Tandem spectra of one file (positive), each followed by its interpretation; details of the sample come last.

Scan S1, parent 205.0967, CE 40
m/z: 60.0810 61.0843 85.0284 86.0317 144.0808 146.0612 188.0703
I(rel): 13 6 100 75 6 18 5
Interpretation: Composition C11H13N2O2+; not identified further. A better scan would help confirm this. The spectrum may be mixed. RT = 7.5 min

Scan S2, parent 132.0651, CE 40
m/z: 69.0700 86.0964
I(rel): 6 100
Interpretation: Ion formula probably C5H10NO3+. Some main peaks are unassigned, so the spectrum may be mixed. RT = 7.6 min

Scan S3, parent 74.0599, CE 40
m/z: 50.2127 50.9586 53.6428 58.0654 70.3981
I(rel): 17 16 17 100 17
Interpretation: Composition C3H8NO+; not identified further. Possibly formed in the source. RT = 7.6 min

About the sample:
Sample origin: Mus musculus
Acquired on: Thermo Q Exactive Orbitrap
Sample: material: tumor interstitial fluid (pancreatic ductal adenocarcinoma); treatment: vehicle (saline, oral gavage); time: 2 hours after treatment; chromatography: HILIC; XBridge Amide (100 x 4.6mm,3.5um)
Data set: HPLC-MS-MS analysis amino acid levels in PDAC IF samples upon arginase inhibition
